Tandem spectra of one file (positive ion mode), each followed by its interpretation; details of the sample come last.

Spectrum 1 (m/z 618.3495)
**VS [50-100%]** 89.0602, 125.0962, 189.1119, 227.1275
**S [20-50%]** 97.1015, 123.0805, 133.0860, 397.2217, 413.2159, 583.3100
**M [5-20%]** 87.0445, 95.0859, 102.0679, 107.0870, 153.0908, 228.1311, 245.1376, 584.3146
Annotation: Candidate ion formulas, none certain: C30H52NO12+ (85% of fragment height). Small ions: 133.0860 C6H13O3+, 125.0962 C8H13O+, 123.0805 C8H11O+, 97.1015 C7H13+, 95.0859 C7H11+, 89.0602 C4H9O2+, 87.0445 C4H7O2+. Often a marker: 133.0860 (polyethylene glycol unit), 89.0602 (polyethylene glycol unit); isomers are possible. Elutes at 4.8 min.

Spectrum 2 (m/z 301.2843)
**VS [50-100%]** 240.2317 [C15H30NO+ loss of C2H7NO]
**S [20-50%]** 241.2350
**M [5-20%]** 301.2844 [precursor]
Annotation: [M+H]+ of C17H36N2O2; probably lauramidopropyl dimethylamine oxide, CCCCCCCCCCCC(=O)NCCC[N+](C)(C)[O-] or a near isomer. Elutes at 4.8 min.
Structure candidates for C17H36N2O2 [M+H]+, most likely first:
- 76% lauramidopropyl dimethylamine oxide, CCCCCCCCCCCC(=O)NCCC[N+](C)(C)[O-]
- 24% none of these

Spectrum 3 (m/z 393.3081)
**VS [50-100%]** 393.3084 [precursor]
**S [20-50%]** 126.0526 [C4H9NNaO2+], 268.2632 [C17H34NO+], 290.2450 [C17H33NNaO+], 335.3028 [C19H40N2NaO+ loss of C2H2O2]
**M [5-20%]** 269.2666, 291.2486, 336.3063
**W [0-5%]** 81.0704 [C6H9+], 93.0704 [C7H9+], 95.0859 [C7H11+], 99.0444 [C5H7O2+], 107.0857 [C8H11+], 109.1014 [C8H13+], 121.1013 [C9H13+], 125.0962 [C8H13O+], 127.0562, 149.0230
Annotation: [M+Na]+ of C21H42N2O3; probably Myristamidopropyl betaine, CCCCCCCCCCCCCC(=O)NCCC[N+](C)(C)CC(=O)[O-] or a near isomer. Elutes at 4.9 min.
Structure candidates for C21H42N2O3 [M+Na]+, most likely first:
- 70% Myristamidopropyl betaine, CCCCCCCCCCCCCC(=O)NCCC[N+](C)(C)CC(=O)[O-]
- 30% none of these

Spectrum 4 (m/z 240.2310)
**VS [50-100%]** 240.2319 [precursor]
**S [20-50%]** 200.2372
**M [5-20%]** 81.0704 [C6H9+], 95.0860 [C7H11+], 99.0819, 107.0870, 109.1014 [C8H13+]
**W [0-5%]** 83.0860 [C6H11+], 85.1025, 93.0703 [C7H9+], 97.0660, 97.1025, 99.0453, 121.1013 [C9H13+], 123.0821, 125.0975, 183.1771, 223.1726
Annotation: Ion formula probably C15H30NO+. A better scan would help confirm this. Elutes at 4.9 min.

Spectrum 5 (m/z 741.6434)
**VS [50-100%]** 268.2631 [C17H34NO+]
**S [20-50%]** 89.0602, 133.0859
**M [5-20%]** 80.0550, 87.0445 [C4H7O2+], 102.0678, 124.0809, 177.1121, 230.2474 [C14H32NO+], 269.2665, 371.3265 [C21H43N2O3+]
**W [0-5%]** 95.0860, 117.0914, 125.0961, 189.1142, 221.1413, 227.1308, 372.3315
Annotation: Ion formula probably C42H85N4O6+. A better scan would help confirm this. Elutes at 4.9 min.
Structure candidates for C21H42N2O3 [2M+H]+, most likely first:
- 30% Myristamidopropyl betaine, CCCCCCCCCCCCCC(=O)NCCC[N+](C)(C)CC(=O)[O-]
- 70% none of these

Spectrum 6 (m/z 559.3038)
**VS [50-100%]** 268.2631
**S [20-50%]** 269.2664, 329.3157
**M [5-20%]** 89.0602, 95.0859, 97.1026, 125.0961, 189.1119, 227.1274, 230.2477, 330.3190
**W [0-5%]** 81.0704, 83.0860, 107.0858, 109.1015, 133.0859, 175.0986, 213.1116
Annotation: Small ions: 125.0961 C8H13O+, 95.0859 C7H11+, 89.0602 C4H9O2+. Elutes at 4.9 min.

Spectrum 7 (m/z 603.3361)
**VS [50-100%]** 125.0961 [C8H13O+], 189.1119 [C9H17O4+], 227.1274 [C12H19O4+]
**S [20-50%]** 97.1015 [C7H13+], 153.0908 [C9H13O2+], 397.2215 [C21H33O7+], 415.2319 [C21H35O8+]
**M [5-20%]** 83.0860 [C6H11+], 89.0601 [C4H9O2+], 107.0857 [C8H11+], 171.1012 [C9H15O3+], 228.1308, 245.1379 [C12H21O5+], 379.2108 [C21H31O6+], 398.2247, 416.2353, 567.3155 [C30H47O10+ loss of 2 H2O], 585.3258 [C30H49O11+ loss of H2O]
Annotation: Ion formula probably C30H51O12+. Elutes at 4.9 min.

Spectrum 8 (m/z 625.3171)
**VS [50-100%]** 625.3183 [precursor]
**S [20-50%]** 89.0602 [C4H9O2+], 211.0938 [C9H16NaO4+], 437.2139 [C21H34NaO8+]
**M [5-20%]** 80.0549, 87.0445 [C4H7O2+], 97.1015 [C7H13+], 102.0678, 125.0961 [C8H13O+], 133.0859 [C6H13O3+], 177.1119 [C8H17O4+], 189.1119 [C9H17O4+], 227.1274 [C12H19O4+], 438.2168
**W [0-5%]** 107.0857 [C8H11+], 124.0808, 212.0972, 230.2477
Annotation: Ion formula probably C30H50NaO12+. Elutes at 4.9 min.

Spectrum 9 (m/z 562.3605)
**VS [50-100%]** 89.0602 [C4H9O2+], 95.0859 [C7H11+], 97.1015 [C7H13+], 125.0962 [C8H13O+], 133.0859 [C6H13O3+], 189.1120 [C9H17O4+], 227.1274 [C12H19O4+], 385.2216 [C20H33O7+], 527.3202 [C28H47O9+ loss of H2O + NH3]
**S [20-50%]** 80.0557, 83.0861 [C6H11+], 102.0689, 107.0858 [C8H11+], 109.1013 [C8H13+], 245.1419 [C15H19NO2+•], 357.2273 [C19H33O6+], 369.2265 [C20H33O6+], 387.2365 [C20H35O7+]
Annotation: Ion formula probably C28H52NO10+. A better scan would help confirm this. Elutes at 4.9 min.

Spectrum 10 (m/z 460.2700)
**VS [50-100%]** 119.0857 [C9H11+], 230.2476 [C14H32NO+]
**S [20-50%]** 231.2511
**M [5-20%]** 81.0712, 93.0704 [C7H9+], 95.0860 [C7H11+], 107.0859 [C8H11+], 109.0663, 109.1015 [C8H13+], 120.0891, 121.1028, 125.0962 [C8H13O+], 133.1028, 135.0822, 147.1186, 227.1308, 230.2269, 391.1456
Annotation: Ion formula probably C26H38NO6+. A better scan would help confirm this. Elutes at 4.9 min.

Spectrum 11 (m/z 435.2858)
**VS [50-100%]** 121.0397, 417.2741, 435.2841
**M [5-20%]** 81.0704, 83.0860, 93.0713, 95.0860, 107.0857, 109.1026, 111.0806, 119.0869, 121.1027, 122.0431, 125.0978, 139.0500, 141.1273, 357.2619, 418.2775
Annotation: Small ions: 139.0500 C6H7N2O2+, 111.0806 C7H11O+, 107.0857 C8H11+, 95.0860 C7H11+, 83.0860 C6H11+, 81.0704 C6H9+. Elutes at 4.9 min.

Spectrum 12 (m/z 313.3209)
**VS [50-100%]** 268.2631 [C17H34NO+ loss of C2H7N], 313.3207 [precursor]
**S [20-50%]** 269.2663
**W [0-5%]** 86.0968, 149.0595
Annotation: [M+H]+ of C19H40N2O; probably N-[3-(dimethylamino)propyl]tetradecanamide, CCCCCCCCCCCCCC(=O)NCCCN(C)C or a near isomer. Elutes at 4.9 min.
Structure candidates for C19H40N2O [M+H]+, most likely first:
- 81% N-[3-(dimethylamino)propyl]tetradecanamide, CCCCCCCCCCCCCC(=O)NCCCN(C)C
- 19% none of these

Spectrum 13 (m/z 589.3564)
**VS [50-100%]** 89.0602 [C4H9O2+], 125.0961 [C8H13O+], 189.1118 [C9H17O4+], 227.1274 [C12H19O4+]
**S [20-50%]** 95.0858 [C7H11+], 97.1015 [C7H13+], 133.0858 [C6H13O3+], 137.0595 [C8H9O2+], 289.1439 [C17H21O4+], 380.1406, 385.2212 [C20H33O7+], 397.2208 [C21H33O7+], 548.3284, 555.3152 [C29H47O10+ loss of CH6O]
**M [5-20%]** 80.0549, 102.0679, 107.0858 [C8H11+], 300.1839
Annotation: Ion C30H53O11+, likely [M+H]+ of C30H52O11; structure open. A better scan would help confirm this. Elutes at 5.0 min.

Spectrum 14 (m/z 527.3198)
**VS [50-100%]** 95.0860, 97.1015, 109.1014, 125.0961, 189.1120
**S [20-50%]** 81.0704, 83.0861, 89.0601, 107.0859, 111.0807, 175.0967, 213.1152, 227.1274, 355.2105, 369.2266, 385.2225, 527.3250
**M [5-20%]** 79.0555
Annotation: Candidate ion formulas, none certain: C28H47O9+ (89% of fragment height). Small ions: 125.0961 C8H13O+, 111.0807 C7H11O+, 109.1014 C8H13+, 107.0859 C8H11+, 97.1015 C7H13+, 95.0860 C7H11+, 89.0601 C4H9O2+, 83.0861 C6H11+, 81.0704 C6H9+. Often a marker: 89.0601 (polyethylene glycol unit); isomers are possible. Elutes at 5.0 min.

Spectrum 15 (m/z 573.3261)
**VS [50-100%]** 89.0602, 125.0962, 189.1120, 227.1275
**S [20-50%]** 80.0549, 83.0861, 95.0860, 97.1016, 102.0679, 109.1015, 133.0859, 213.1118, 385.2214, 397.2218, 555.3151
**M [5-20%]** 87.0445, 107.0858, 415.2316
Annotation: Candidate ion formulas, none certain: C29H49O11+ (96% of fragment height). Assuming C29H49O11+: main product ions: 555.3151 C29H47O10+, 415.2316 C21H35O8+, 397.2218 C21H33O7+, 385.2214 C20H33O7+, 227.1275 C12H19O4+, 213.1118 C11H17O4+, 189.1120 C9H17O4+, 133.0859 C6H13O3+, 125.0962 C8H13O+, 109.1015 C8H13+, 107.0858 C8H11+, 97.1016 C7H13+, 95.0860 C7H11+, 89.0602 C4H9O2+, 87.0445 C4H7O2+, 83.0861 C6H11+. Neutral losses: H2O to 555.3151. Elutes at 5.0 min.

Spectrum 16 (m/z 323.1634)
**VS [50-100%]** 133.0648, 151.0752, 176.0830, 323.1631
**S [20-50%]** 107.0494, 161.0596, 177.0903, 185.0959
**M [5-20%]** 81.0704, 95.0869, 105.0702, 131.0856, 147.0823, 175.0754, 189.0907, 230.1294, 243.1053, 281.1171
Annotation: Candidate ion formulas, none certain: C21H23O3+ (78% of fragment height). Assuming C21H23O3+: fragment formulas: 281.1171 C18H17O3+, 189.0907 C12H13O2+, 185.0959 C13H13O+, 177.0903 C11H13O2+, 175.0754 C11H11O2+, 161.0596 C10H9O2+, 151.0752 C9H11O2+, 133.0648 C9H9O+, 131.0856 C10H11+, 107.0494 C7H7O+, 105.0702 C8H9+, 81.0704 C6H9+. Neutral losses: C3H6 to 281.1171. Elutes at 5.0 min.

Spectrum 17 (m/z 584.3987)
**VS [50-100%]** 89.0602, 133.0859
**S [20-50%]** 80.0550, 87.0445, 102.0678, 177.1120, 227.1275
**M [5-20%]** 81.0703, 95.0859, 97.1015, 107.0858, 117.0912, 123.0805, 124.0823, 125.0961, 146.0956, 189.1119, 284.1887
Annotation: Small ions: 133.0859 C6H13O3+, 125.0961 C8H13O+, 123.0805 C8H11O+, 117.0912 C6H13O2+, 107.0858 C8H11+, 97.1015 C7H13+, 95.0859 C7H11+, 89.0602 C4H9O2+, 87.0445 C4H7O2+, 81.0703 C6H9+. Often a marker: 133.0859 (polyethylene glycol unit), 89.0602 (polyethylene glycol unit); isomers are possible. Elutes at 5.0 min.

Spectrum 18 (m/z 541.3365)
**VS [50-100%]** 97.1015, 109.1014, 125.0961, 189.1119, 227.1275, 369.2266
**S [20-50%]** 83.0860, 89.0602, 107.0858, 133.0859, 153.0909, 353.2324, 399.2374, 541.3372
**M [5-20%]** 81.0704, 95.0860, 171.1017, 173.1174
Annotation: Candidate ion formulas, none certain: C29H49O9+ (97% of fragment height). Assuming C29H49O9+: peaks explained: 399.2374 C21H35O7+, 369.2266 C20H33O6+, 353.2324 C20H33O5+, 227.1275 C12H19O4+, 189.1119 C9H17O4+, 173.1174 C9H17O3+, 171.1017 C9H15O3+, 153.0909 C9H13O2+, 133.0859 C6H13O3+, 125.0961 C8H13O+, 109.1014 C8H13+, 107.0858 C8H11+, 97.1015 C7H13+, 95.0860 C7H11+, 89.0602 C4H9O2+, 83.0860 C6H11+, 81.0704 C6H9+. Elutes at 5.0 min.

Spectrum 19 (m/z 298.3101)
**VS [50-100%]** 76.0399
**S [20-50%]** 95.0859 [C7H11+], 239.2366 [C16H31O+ loss of C3H9N], 268.2631 [C17H34NO+ loss of C2H6], 282.2787 [C18H36NO+ loss of CH4], 298.3100 [precursor]
**M [5-20%]** 81.0704 [C6H9+], 83.0860 [C6H11+], 85.1017 [C6H13+], 97.1015 [C7H13+], 99.0920, 109.1014 [C8H13+], 123.1169 [C9H15+], 183.1742 [C12H23O+], 240.2382, 258.2060
**W [0-5%]** 100.0760 [C5H10NO+], 252.2684
Annotation: Ion formula C19H40NO+; adduct and structure open. Elutes at 5.0 min.
Structure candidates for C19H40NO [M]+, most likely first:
- 15% trimethyl(5-oxohexadecyl)azanium, CCCCCCCCCCCC(=O)CCCC[N+](C)(C)C
- 85% none of these

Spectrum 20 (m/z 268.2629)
**VS [50-100%]** 268.2633 [precursor]
**M [5-20%]** 95.0860 [C7H11+]
**W [0-5%]** 81.0704 [C6H9+], 83.0868, 85.0652 [C5H9O+], 85.1016 [C6H13+], 93.0703 [C7H9+], 97.1017 [C7H13+], 99.0807 [C6H11O+], 107.0858 [C8H11+], 109.1014 [C8H13+], 111.1182, 121.1027, 123.1170 [C9H15+], 133.1012 [C10H13+], 135.1169 [C10H15+], 211.2057 [C14H27O+ loss of C3H7N], 251.2002
Annotation: Ion formula probably C17H34NO+. This spectrum alone may not be enough to confirm it. Elutes at 5.0 min.

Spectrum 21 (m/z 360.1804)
**VS [50-100%]** 149.0597 [C9H9O2+]
**M [5-20%]** 95.0859 [C7H11+], 105.0338 [C7H5O+], 106.0502, 121.1013 [C9H13+], 150.0630
**W [0-5%]** 81.0706, 85.0655, 93.0713, 107.0870, 109.1014 [C8H13+], 119.0861, 123.0819, 125.0977, 132.1020, 135.1172, 149.1343, 255.2359
Annotation: Ion C20H26NO5+, likely [M+NH4]+ of C20H22O5; structure open. A better scan would help confirm this. Elutes at 5.1 min.

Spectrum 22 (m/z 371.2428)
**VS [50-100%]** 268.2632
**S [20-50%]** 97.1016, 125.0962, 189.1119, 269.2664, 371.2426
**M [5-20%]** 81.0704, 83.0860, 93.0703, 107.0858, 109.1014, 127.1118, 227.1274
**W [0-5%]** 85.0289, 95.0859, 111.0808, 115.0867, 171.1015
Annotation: Ion C20H35O6+, likely [M+H]+ of C20H34O6; structure open. Some main peaks are unassigned, so the spectrum may be mixed. Elutes at 5.1 min.

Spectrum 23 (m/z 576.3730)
**VS [50-100%]** 89.0602 [C4H9O2+], 125.0962 [C8H13O+], 133.0860 [C6H13O3+], 189.1120 [C9H17O4+], 227.1275 [C12H19O4+]
**S [20-50%]** 80.0550, 87.0445 [C4H7O2+], 97.1016 [C7H13+], 102.0679, 109.1014 [C8H13+], 245.1377 [C12H21O5+], 369.2264 [C20H33O6+], 399.2373 [C21H35O7+], 541.3369 [C29H49O9+ loss of H2O + NH3]
**M [5-20%]** 107.0857 [C8H11+], 173.1175 [C9H17O3+], 177.1121 [C8H17O4+], 387.2372 [C20H35O7+]
Annotation: Ion formula probably C29H54NO10+. Elutes at 5.1 min.

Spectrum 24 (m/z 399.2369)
**VS [50-100%]** 97.1016 [C7H13+], 109.1014 [C8H13+], 125.0962 [C8H13O+], 189.1119 [C9H17O4+], 399.2372 [precursor]
**S [20-50%]** 81.0704 [C6H9+], 83.0860 [C6H11+], 107.0858 [C8H11+], 173.1172 [C9H17O3+], 227.1275 [C12H19O4+]
**M [5-20%]** 91.0547 [C7H7+], 93.0703 [C7H9+], 95.0859 [C7H11+], 110.1047, 111.0807 [C7H11O+], 119.0856 [C9H11+], 155.1086, 171.1012 [C9H15O3+]
Annotation: Ion C21H35O7+, likely [M+H]+ of C21H34O7; structure open. Elutes at 5.1 min.

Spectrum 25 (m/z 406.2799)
**VS [50-100%]** 125.0962 [C8H13O+], 189.1120 [C9H17O4+], 201.1483 [C11H21O3+], 227.1275, 245.1379 [C12H21O5+], 371.2425 [C20H35O6+ loss of H2O + NH3]
**S [20-50%]** 97.1016 [C7H13+], 127.1118 [C8H15O+], 372.2459
**M [5-20%]** 83.0861 [C6H11+], 89.0603 [C4H9O2+], 93.0713, 107.0858 [C8H11+], 109.1015 [C8H13+], 135.0822, 171.1039 [C12H13N+•], 202.1517, 228.1309
Annotation: Ion formula probably C20H40NO7+. Elutes at 5.1 min.

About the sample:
Organism or sample type: Homo sapiens
Acquired on: Q Exactive
Preparation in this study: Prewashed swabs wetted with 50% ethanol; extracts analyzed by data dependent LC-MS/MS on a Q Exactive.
Material: skin and surface swab
Extract: 50% ethanol swab
Data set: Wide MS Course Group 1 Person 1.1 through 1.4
